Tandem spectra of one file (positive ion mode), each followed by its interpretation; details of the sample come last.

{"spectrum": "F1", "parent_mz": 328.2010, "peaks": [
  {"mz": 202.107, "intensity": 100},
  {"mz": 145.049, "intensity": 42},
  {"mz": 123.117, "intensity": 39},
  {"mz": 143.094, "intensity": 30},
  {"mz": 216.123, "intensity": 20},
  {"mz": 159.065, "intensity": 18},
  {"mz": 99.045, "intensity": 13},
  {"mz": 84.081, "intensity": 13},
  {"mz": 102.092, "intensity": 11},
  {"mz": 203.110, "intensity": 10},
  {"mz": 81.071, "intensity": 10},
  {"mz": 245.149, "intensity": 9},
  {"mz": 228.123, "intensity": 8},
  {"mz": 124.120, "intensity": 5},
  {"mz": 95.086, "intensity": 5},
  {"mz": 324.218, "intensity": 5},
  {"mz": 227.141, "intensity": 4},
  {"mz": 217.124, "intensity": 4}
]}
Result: Small ions: 123.117 C9H15+. Retention 3.2 min.

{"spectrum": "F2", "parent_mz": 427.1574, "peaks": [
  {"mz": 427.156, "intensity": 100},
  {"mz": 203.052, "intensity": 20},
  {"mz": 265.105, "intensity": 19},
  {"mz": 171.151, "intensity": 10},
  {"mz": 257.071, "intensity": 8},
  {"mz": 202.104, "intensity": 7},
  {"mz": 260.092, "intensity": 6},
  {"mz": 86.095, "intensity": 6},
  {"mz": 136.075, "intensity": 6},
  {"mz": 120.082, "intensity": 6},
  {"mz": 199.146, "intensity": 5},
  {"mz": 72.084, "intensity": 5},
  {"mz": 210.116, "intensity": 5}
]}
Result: Mass differences fit C6H10O5 to 265.105. Small ions: 136.075 C8H10NO+. Retention 3.2 min.

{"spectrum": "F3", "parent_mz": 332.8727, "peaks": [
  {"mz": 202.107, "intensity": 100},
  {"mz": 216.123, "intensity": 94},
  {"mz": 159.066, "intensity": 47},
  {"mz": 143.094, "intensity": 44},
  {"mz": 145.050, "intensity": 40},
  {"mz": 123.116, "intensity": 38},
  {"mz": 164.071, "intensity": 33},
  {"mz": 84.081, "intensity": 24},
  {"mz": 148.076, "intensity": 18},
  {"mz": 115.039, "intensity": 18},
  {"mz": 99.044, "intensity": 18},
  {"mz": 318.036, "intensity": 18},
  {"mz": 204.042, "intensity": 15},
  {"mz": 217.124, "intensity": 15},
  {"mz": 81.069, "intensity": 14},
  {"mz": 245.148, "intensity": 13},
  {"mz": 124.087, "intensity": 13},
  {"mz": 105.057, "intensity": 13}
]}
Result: Small ions: 123.116 C9H15+, 115.039 C5H7O3+, 84.081 C5H10N+. Retention 3.5 min.

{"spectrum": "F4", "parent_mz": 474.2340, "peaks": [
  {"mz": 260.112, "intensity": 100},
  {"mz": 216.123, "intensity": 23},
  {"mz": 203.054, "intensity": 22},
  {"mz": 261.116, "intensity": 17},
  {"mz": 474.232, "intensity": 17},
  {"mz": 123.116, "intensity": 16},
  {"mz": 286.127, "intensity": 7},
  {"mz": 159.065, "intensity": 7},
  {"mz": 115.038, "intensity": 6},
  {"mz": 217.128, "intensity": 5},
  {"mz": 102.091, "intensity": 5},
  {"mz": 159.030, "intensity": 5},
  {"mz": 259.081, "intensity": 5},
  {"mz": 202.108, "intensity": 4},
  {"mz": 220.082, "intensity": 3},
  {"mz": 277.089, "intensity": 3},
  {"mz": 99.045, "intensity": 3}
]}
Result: Fragment formulas: 260.112 C11H18NO6+, 216.123 C10H18NO4+. Ion formula probably C22H36NO10+. (p = 0.70). Retention 3.1 min.

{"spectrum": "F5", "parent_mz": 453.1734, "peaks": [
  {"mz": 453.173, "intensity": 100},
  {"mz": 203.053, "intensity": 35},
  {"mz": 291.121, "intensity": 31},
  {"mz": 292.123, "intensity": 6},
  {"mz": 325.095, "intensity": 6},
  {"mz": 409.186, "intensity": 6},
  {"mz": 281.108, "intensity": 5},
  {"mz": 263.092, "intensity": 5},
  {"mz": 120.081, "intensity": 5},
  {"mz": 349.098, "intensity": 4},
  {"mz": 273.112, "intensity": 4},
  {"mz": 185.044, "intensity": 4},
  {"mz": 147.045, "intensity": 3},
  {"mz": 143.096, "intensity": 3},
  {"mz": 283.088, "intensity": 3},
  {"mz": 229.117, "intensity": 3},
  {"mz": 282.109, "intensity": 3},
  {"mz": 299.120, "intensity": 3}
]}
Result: Mass differences fit C6H10O5 to 291.121. Small ions: 120.081 C8H10N+. Retention 3.6 min.

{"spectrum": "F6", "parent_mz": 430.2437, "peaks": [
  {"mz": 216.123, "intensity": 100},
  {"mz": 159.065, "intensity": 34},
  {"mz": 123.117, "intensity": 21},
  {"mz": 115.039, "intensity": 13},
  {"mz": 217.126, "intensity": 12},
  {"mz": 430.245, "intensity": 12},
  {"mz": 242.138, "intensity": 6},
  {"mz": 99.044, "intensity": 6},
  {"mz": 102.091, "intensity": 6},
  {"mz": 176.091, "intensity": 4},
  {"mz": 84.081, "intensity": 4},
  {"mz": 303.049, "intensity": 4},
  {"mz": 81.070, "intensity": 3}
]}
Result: Assigned ions: 216.123 C10H18NO4+, 159.065 C7H11O4+. Likely COC(=O)CCC(=O)OCCN1C(C)(C)CC(OC(=O)CCC(=O)OC)CC1(C)C (C21H35NO8, [M+H]+). Likely class: Carboxylic acids and derivatives. (p = 0.78). Retention 3.4 min.
Ranked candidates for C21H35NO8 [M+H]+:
- 0.78 COC(=O)CCC(=O)OCCN1C(C)(C)CC(OC(=O)CCC(=O)OC)CC1(C)C
- 0.22 not listed

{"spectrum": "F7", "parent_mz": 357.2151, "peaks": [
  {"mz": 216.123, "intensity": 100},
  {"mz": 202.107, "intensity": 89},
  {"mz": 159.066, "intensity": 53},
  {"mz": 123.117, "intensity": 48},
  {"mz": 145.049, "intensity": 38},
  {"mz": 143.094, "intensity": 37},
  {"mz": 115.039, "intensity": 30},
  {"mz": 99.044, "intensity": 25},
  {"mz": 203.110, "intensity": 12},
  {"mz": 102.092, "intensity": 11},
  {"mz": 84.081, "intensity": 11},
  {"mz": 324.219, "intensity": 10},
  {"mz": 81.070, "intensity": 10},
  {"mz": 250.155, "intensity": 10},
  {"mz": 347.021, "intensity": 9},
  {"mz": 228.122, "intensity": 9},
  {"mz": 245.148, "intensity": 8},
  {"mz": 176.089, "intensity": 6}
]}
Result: Reads as magnesium adduct ion (MgC17H34N2O2Cl+). (p = 0.51). Retention 3.5 min.

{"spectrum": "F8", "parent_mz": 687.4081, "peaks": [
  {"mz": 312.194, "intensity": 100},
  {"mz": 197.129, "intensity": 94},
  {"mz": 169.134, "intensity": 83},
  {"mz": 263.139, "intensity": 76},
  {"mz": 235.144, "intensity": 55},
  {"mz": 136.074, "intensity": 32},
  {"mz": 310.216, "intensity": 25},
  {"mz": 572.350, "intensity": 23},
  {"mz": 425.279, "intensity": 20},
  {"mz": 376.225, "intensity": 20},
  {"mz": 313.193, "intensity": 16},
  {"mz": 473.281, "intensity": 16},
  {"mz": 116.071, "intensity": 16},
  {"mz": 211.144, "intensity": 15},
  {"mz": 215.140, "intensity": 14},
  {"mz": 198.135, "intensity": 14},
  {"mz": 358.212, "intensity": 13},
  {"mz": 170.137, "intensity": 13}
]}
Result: Peaks explained: 197.129 C10H17N2O2+, 169.134 C9H17N2O+. Likely formula C35H54N6O8 ([M+H]+, ion C35H55N6O8+). Likely class: Polypeptides. (p = 0.87). Retention 3.8 min.
Ranked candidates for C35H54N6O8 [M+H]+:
- 0.08 CC(C)CC(NC(=O)C(NC(=O)C(N)Cc1ccc(O)cc1)C(C)C)C(=O)N1CCCC1C(=O)NC(C(=O)N1CCCC1C(=O)O)C(C)C (in silico)
- 0.03 CCC(C)C(NC(=O)C(NC(=O)C(N)Cc1ccc(O)cc1)C(C)C)C(=O)N1CCCC1C(=O)NC(C(=O)N1CCCC1C(=O)O)C(C)C (in silico)
- 0.89 not listed

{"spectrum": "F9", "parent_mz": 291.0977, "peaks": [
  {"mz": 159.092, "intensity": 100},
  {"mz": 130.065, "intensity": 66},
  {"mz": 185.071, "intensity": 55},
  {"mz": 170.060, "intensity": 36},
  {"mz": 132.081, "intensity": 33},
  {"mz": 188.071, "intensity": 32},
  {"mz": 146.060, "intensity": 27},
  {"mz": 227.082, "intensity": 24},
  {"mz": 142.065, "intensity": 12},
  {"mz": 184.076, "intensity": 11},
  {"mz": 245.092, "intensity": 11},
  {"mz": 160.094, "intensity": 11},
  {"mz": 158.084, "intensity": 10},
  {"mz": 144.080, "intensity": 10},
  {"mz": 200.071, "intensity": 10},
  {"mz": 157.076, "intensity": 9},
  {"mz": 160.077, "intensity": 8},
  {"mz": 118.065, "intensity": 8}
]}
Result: Mass differences fit CH2O2 to 245.092, CH2O2 + H2O to 227.082. [M+H]+ of C14H14N2O5; best candidate, uncertain: Malonyltryptophan, O=C(O)CC(=O)NC(Cc1c[nH]c2ccccc12)C(=O)O. Likely class: Carboxylic acids and derivatives. (p = 0.67). Retention 3.1 min.
Ranked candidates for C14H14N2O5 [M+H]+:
- 0.67 Malonyltryptophan, O=C(O)CC(=O)NC(Cc1c[nH]c2ccccc12)C(=O)O
- 0.33 not listed

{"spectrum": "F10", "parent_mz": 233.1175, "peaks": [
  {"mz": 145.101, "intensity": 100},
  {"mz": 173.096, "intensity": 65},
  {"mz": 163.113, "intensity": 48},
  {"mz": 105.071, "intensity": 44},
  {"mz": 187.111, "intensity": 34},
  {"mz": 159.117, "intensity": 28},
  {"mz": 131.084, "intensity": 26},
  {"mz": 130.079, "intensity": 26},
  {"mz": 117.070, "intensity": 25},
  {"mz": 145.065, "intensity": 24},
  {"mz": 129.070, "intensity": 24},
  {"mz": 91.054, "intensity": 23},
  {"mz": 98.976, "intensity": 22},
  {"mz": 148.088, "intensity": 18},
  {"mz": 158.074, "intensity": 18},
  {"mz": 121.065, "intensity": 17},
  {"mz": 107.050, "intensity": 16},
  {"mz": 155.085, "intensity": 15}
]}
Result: Mass differences fit CH2O2 to 187.111, C2H4O2 to 173.096, C2H2O3 to 159.117. Likely formula C14H16O3 ([M+H]+, ion C14H17O3+). (p = 0.78). Retention 3.6 min.

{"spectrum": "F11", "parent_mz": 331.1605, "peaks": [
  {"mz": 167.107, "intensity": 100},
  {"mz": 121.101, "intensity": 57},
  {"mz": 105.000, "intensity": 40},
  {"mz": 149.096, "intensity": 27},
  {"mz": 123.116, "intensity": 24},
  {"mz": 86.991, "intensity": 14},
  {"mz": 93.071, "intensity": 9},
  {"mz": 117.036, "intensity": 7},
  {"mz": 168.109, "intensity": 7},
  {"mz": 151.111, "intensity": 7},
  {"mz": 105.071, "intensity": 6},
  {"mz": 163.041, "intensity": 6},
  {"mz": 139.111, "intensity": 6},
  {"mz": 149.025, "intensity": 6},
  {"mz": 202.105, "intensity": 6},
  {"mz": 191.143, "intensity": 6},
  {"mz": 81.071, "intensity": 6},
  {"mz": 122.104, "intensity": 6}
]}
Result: Small ions: 151.111 C10H15O+, 139.111 C9H15O+, 121.101 C9H13+. Retention 3.3 min.

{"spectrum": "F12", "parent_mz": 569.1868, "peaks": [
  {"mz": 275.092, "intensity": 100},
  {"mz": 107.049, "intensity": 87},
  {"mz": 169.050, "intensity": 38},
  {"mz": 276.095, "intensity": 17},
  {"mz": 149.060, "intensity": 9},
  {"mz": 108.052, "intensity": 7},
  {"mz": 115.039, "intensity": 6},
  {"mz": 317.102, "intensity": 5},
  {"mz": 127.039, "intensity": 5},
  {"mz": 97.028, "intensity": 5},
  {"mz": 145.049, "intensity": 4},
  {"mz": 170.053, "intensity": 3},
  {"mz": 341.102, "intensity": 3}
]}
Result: Likely formula C26H32O14 ([M+H]+, ion C26H33O14+). Likely class: Flavonoids. (p = 1.00). Retention 3.5 min.
Ranked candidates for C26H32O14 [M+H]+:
- 0.30 O=C(CCc1ccc(O)cc1)c1c(O)cc(O)cc1OC1OC(COC2OCC(O)C(O)C2O)C(O)C(O)C1O
- 0.04 Phloretin xylosyl-galactoside, O=C(CCc1ccc(O)cc1)c1c(O)cc(O)cc1OC1OC(CO)C(O)C(O)C1OC1OC(CO)C(O)C1O
- 0.66 not listed

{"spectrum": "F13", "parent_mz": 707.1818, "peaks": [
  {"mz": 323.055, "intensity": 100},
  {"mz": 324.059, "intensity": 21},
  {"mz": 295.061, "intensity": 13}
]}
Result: Ion formula probably C32H35O18+. (p = 0.80). Retention 2.9 min.

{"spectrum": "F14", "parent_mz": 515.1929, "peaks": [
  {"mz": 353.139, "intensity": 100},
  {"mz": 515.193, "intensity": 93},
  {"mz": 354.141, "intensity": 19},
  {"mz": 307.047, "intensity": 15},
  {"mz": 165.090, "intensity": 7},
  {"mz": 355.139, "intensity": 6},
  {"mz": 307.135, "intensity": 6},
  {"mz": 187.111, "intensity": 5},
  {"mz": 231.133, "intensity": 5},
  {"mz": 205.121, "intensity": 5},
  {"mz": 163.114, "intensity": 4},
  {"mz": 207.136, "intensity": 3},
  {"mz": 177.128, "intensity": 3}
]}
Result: Mass differences fit C6H10O5 to 353.139. Fragment formulas: 353.139 C16H26NaO5S+, 307.047 C9H16NaO8S+. Ion formula probably C22H36NaO10S+. (p = 0.64). Retention 3.3 min.

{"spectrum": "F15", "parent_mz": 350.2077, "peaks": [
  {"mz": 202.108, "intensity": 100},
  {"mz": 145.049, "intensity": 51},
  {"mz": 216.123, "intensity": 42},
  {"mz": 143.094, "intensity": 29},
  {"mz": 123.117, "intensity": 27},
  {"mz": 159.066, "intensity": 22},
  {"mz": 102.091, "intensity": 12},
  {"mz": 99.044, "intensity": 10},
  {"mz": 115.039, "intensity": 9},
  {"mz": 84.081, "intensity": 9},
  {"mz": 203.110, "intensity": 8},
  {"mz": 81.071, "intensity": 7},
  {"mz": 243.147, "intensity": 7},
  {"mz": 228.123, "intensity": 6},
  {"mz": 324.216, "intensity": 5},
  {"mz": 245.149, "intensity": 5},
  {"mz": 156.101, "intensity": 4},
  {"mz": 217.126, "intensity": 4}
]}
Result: Likely formula C18H27N3O4 ([M+H]+, ion C18H28N3O4+). This scan alone may not settle the call. (p = 0.79). Retention 3.2 min.

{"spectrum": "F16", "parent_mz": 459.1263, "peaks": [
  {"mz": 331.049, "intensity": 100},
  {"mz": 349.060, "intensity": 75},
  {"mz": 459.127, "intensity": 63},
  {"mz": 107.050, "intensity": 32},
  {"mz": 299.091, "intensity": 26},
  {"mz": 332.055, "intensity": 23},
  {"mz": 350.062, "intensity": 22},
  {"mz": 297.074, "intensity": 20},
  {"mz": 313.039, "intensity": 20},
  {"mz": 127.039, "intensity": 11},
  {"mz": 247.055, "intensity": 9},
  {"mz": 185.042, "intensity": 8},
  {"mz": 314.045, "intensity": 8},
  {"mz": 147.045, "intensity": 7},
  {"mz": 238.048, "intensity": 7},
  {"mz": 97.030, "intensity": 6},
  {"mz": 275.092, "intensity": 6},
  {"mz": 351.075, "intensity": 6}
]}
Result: Mass differences fit C6H10O5 to 297.074. Ion formula C21H24NaO10+; adduct and structure open. Retention 3.7 min.

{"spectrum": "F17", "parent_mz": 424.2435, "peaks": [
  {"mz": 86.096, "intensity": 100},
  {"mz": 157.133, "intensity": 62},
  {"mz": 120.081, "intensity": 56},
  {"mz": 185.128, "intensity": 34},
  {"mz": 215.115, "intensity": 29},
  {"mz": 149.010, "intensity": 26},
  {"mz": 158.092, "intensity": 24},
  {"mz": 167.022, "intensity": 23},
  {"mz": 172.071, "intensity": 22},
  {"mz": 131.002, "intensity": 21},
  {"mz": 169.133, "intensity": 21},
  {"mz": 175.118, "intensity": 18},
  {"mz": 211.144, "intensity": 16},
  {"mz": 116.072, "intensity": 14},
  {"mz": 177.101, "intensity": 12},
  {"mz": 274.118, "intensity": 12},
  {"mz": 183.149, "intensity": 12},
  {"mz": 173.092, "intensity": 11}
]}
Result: Small ions: 157.133 C8H17N2O+, 120.081 C8H10N+, 86.096 C5H12N+. Retention 3.2 min.

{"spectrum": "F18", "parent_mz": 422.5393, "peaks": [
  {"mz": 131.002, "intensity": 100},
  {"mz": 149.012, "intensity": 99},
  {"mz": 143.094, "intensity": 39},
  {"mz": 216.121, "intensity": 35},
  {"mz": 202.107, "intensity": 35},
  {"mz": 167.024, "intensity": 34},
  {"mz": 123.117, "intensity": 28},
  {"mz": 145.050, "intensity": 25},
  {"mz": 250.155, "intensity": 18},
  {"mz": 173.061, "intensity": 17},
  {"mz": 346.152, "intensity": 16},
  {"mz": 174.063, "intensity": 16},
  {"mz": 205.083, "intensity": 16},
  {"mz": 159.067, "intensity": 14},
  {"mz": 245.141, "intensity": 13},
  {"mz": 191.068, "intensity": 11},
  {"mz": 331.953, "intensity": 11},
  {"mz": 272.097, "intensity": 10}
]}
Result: Small ions: 159.067 C8H7N4+, 145.050 C7H5N4+, 123.117 C9H15+. Retention 3.5 min.

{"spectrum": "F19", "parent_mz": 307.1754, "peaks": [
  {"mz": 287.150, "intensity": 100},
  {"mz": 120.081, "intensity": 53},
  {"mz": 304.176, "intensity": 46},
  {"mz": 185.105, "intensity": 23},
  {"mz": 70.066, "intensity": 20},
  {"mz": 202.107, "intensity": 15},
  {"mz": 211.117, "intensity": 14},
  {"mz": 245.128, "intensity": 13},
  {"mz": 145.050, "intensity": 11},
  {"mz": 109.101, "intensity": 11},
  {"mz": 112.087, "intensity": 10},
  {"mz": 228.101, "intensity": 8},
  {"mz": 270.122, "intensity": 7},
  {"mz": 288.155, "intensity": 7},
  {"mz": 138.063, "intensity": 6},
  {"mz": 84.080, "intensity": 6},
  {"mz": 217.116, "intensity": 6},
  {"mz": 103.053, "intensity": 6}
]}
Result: Small ions: 145.050 C6H9O4+, 120.081 C8H10N+, 109.101 C8H13+. Retention 2.9 min.

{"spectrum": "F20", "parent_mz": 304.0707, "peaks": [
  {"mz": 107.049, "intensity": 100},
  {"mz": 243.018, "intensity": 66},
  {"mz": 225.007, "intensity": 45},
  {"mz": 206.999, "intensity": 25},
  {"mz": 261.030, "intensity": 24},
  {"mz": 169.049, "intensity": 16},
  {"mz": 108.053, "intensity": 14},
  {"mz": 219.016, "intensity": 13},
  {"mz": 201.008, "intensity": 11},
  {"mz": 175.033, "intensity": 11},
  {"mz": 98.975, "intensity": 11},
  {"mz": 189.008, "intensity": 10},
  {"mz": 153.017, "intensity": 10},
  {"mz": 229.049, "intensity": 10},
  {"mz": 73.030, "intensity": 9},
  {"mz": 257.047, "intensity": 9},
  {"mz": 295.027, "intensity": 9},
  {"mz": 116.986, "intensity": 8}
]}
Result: Reads as calcium adduct ion (CaC10H18NO7+). (p = 0.62). Retention 3.5 min.

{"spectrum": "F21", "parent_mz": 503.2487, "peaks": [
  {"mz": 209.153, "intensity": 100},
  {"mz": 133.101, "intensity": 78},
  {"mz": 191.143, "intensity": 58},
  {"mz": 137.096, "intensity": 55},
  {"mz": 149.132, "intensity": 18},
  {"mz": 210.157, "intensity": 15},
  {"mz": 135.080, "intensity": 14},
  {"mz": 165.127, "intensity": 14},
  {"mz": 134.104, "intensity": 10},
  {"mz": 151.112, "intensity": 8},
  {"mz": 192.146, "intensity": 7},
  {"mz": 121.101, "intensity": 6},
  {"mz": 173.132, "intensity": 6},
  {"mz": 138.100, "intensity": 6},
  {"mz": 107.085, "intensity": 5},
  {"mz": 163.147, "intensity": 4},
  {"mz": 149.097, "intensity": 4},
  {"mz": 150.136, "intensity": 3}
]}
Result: Tentatively CC1=C(C=CC(C)OC2OC(COC3OCC(O)C(O)C3O)C(O)C(O)C2O)C(C)(C)CC(=O)C1 or a related isomer (C24H38O11, [M+H]+). Likely class: Fatty Acyls. (p = 0.51). Retention 3.4 min.
Ranked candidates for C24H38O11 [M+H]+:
- 0.25 CC1=C(C=CC(C)OC2OC(COC3OCC(O)C(O)C3O)C(O)C(O)C2O)C(C)(C)CC(=O)C1
- 0.07 CC1=CC(=O)CC(C)(C)C1C=CC(C)OC1OC(COC2OC(CO)C(O)C2O)C(O)C(O)C1O
- 0.05 CC1=C(C=CC(C)OC2OC(CO)C(O)C(O)C2OC2OCC(O)(CO)C2O)C(C)(C)CC(=O)C1
- 0.03 3-Oxo-alpha-ionol 9-[apiosyl-(1->6)-glucoside], CC1=CC(=O)CC(C)(C)C1C=CC(C)OC1OC(COC2OCC(O)(CO)C2O)C(O)C(O)C1O
- 0.60 not listed

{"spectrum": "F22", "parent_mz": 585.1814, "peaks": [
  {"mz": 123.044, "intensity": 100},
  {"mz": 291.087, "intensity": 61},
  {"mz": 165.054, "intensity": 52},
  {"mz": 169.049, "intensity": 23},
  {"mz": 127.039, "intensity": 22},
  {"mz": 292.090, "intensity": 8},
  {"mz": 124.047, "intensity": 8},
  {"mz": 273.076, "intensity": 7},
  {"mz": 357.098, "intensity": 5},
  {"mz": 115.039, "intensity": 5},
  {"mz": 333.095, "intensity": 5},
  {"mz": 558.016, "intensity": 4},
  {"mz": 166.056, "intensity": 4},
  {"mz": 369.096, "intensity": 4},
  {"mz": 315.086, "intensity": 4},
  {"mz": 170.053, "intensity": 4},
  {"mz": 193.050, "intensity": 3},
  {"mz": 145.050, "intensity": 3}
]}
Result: Tentatively 3-hydroxyphloretin 2'-O-xylosylglucoside, O=C(CCc1ccc(O)c(O)c1)c1c(O)cc(O)cc1OC1OC(COC2OCC(O)C(O)C2O)C(O)C(O)C1O or a related isomer (C26H32O15, [M+H]+). (p = 0.52). Retention 3.2 min.

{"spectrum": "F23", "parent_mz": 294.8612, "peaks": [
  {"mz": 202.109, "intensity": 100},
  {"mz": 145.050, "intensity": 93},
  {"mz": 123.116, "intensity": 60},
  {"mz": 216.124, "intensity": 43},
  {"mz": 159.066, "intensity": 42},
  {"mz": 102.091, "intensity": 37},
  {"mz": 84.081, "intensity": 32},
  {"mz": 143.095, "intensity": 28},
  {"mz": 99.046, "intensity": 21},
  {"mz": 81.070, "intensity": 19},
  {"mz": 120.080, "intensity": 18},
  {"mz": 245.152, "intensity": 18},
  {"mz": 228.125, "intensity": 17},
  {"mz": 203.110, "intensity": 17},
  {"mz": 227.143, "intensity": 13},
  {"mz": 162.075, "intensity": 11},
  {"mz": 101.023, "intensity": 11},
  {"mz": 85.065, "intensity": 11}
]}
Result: Small ions: 85.065 C5H9O+, 84.081 C5H10N+, 81.070 C6H9+. Retention 3.0 min.

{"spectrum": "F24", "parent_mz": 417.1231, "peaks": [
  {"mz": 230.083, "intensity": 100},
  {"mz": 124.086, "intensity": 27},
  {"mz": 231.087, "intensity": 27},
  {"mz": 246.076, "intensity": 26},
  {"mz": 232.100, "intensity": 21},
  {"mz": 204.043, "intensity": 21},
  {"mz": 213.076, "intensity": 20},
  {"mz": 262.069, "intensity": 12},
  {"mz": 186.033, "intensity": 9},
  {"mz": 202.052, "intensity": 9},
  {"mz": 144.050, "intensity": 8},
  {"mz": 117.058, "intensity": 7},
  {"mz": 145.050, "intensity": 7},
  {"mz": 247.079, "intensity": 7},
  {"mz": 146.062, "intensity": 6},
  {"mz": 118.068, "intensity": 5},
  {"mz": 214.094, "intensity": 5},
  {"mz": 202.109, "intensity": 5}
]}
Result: Fragment formulas: 246.076 C13H12NO4+, 124.086 C6H10N3+. Likely formula C19H20N4O5S ([M+H]+, ion C19H21N4O5S+). Likely class: Benzene and substituted derivatives. (p = 0.75). Retention 3.8 min.

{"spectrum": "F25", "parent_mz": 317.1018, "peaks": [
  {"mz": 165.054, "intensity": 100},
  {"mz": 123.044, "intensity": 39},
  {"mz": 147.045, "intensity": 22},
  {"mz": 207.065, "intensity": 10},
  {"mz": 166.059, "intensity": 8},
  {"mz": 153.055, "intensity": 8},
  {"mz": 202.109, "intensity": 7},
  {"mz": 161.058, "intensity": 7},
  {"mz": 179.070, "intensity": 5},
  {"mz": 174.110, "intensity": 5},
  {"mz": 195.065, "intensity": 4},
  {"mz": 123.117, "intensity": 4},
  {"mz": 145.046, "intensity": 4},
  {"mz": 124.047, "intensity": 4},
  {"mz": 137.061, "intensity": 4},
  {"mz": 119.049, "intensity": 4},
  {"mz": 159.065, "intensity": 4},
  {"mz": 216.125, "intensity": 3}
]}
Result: Peaks explained: 165.054 C9H9O3+, 123.044 C7H7O2+. Likely formula C17H16O6 ([M+H]+, ion C17H17O6+). (p = 0.85). Retention 3.2 min.

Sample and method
Sample origin: Malus domestica
Instrument: maXis
Preparation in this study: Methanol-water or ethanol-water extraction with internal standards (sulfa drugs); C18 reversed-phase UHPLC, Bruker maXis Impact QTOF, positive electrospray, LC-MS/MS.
Material: apple cider
Strain: Newtown Pippin
